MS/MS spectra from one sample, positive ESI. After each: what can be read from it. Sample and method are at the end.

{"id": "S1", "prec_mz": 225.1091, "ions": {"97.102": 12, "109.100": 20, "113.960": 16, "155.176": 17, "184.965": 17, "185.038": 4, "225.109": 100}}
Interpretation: Ion formula probably C10H18NaO4+. Retention 2.3 min.

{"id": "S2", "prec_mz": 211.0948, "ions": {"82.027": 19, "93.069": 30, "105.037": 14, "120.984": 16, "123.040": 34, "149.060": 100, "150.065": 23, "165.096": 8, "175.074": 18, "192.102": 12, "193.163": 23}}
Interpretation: Precursor loses 2 H2O to 175.074. Tentatively 2-(2-Hydroxyethoxy)ethyl benzoate, O=C(OCCOCCO)c1ccccc1 (C11H14O4, [M+H]+). This scan alone may not settle the call. (p = 0.54). Retention 2.9 min.
Chance of each structure for C11H14O4 [M+H]+: 2-(2-Hydroxyethoxy)ethyl benzoate, O=C(OCCOCCO)c1ccccc1, p=0.54; something else, p=0.46

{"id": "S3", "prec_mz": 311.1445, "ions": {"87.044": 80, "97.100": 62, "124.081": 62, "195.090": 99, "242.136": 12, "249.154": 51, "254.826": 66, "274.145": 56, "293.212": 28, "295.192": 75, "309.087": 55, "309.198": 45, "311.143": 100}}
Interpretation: Small ions: 97.100 C7H13+, 87.044 C4H7O2+. No formula scored well. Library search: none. Retention 8.4 min.

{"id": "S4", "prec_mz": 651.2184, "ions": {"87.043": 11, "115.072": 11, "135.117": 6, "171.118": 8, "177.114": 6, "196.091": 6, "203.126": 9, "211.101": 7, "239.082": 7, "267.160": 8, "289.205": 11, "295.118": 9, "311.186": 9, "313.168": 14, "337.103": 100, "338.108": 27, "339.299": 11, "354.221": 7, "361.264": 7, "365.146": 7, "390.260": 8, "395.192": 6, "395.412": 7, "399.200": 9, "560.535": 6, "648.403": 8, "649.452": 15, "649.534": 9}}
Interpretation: Ion formula probably C36H36NaO10+. (p = 0.54). Retention 8.6 min.

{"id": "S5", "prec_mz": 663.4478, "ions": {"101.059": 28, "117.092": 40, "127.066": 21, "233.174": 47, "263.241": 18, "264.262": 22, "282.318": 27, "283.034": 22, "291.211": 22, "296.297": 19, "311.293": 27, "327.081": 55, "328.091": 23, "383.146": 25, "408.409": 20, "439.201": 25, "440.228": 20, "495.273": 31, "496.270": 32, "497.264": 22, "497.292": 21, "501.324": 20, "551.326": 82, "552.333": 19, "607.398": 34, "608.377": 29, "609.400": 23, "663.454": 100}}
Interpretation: Ion formula probably C42H64O4P+. This scan alone may not settle the call. Retention 9.0 min.

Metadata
Instrument: maXis
Preparation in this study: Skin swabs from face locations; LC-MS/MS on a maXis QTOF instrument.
This injection: run type: pooled QC
Title: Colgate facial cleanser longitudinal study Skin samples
Tags: Facial cleanser, skin, temporal
